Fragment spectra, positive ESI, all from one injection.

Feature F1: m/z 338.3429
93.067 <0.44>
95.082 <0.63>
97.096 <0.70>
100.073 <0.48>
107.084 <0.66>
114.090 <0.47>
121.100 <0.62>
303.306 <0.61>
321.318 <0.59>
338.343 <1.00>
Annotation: Tentatively the lipid FA 22:1 amide (C22H43NO, [M+H]+). Retention time: 6.2 min.

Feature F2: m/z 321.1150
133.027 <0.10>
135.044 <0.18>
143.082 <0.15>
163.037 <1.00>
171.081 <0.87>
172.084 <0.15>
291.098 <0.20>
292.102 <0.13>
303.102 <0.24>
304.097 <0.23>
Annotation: Best ion formula, uncertain: C20H17O4+. (p = 0.68). Retention time: 3.7 min.
Structure candidates for C20H16O4 [M+H]+, most likely first: 2-[(6-methoxynaphthalen-2-yl)methyl]-1-benzofuran-6,7-diol, COc1ccc2cc(Cc3cc4ccc(O)c(O)c4o3)ccc2c1, p=0.23; something else, p=0.77

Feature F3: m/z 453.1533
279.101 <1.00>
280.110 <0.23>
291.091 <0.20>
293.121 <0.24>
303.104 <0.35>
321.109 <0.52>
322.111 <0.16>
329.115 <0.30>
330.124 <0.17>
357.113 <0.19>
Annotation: Best ion formula, uncertain: C25H25O8+. (p = 0.83). Retention time: 3.6 min.

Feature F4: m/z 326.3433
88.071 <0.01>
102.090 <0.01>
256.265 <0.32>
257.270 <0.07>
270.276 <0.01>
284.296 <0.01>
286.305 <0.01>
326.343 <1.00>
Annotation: Likely formula C21H43NO ([M+H]+, ion C21H44NO+). Likely class: Fatty Acyls. (p = 0.98). Retention time: 6.0 min.
Structure candidates for C21H43NO [M+H]+, most likely first: amylamine-C16:0, CCCCCCCCCCCCCCCC(=O)NCCCCC, p=0.16; N-(3-methylbutyl)hexadecanamide, CCCCCCCCCCCCCCCC(=O)NCCC(C)C, p=0.10; CCCCCCCCCCCCCCCC(=O)NCC(C)CC (in silico), p=0.06; something else, p=0.68

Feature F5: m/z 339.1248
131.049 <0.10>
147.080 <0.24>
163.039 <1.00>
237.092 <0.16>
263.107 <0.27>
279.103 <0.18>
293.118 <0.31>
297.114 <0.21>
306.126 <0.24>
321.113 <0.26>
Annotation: Likely formula C20H18O5 ([M+H]+, ion C20H19O5+). (p = 0.84). Retention time: 2.8 min.
Structure candidates for C20H18O5 [M+H]+, most likely first: Glyceollin I, CC1(C)C=Cc2c(ccc3c2OCC2(O)c4ccc(O)cc4OC32)O1, p=0.14; CC1C(=O)c2ccc3c(c2C(O)(c2ccc4c(c2)OCO4)C1C)CO3, p=0.05; something else, p=0.81

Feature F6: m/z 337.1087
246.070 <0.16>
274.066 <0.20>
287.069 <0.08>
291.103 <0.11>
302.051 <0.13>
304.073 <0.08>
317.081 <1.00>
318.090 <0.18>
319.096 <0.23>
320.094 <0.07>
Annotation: Likely formula C20H16O5 ([M+H]+, ion C20H17O5+). Retention time: 3.7 min.

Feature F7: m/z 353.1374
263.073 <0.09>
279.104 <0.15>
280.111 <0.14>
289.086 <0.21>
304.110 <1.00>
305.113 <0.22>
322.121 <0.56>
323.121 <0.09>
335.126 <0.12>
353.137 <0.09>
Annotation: Best ion formula, uncertain: C21H21O5+. (p = 0.72). Retention time: 2.6 min.

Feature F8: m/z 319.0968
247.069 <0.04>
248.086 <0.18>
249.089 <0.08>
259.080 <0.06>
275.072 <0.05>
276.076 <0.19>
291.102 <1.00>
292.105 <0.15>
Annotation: Best ion formula, uncertain: C20H15O4+. This ion alone may not settle the call. (p = 0.84). Retention time: 3.7 min.

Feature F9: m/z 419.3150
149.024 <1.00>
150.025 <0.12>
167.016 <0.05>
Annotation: Likely formula C26H42O4 ([M+H]+, ion C26H43O4+). (p = 0.98). Retention time: 6.3 min.
Structure candidates for C26H42O4 [M+H]+, most likely first: Diisononyl phthalate, CC(C)CCCCCCOC(=O)c1ccccc1C(=O)OCCCCCCC(C)C, p=0.30; Octyl decyl phthalate, CCCCCCCCCCOC(=O)c1ccccc1C(=O)OCCCCCCCC, p=0.03; Dinonyl phthalate, CCCCCCCCCOC(=O)c1ccccc1C(=O)OCCCCCCCCC, p=0.03; something else, p=0.64

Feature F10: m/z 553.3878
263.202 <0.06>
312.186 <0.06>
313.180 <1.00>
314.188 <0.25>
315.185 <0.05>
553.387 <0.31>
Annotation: Likely formula C30H58O5S ([M+Na]+, ion C30H58NaO5S+). (p = 0.70). Retention time: 6.6 min.
Structure candidates for C30H58O5S [M+Na]+, most likely first: Didodecyl 3,3'-sulphinylbispropionate, CCCCCCCCCCCCOC(=O)CC[S+]([O-])CCC(=O)OCCCCCCCCCCCC, p=0.37; something else, p=0.63

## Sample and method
Acquired on: microTOF LC
Preparation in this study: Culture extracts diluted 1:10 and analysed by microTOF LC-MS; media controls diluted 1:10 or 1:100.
Sample: run type: standard
Dataset: Streptomyces species QL37 standards
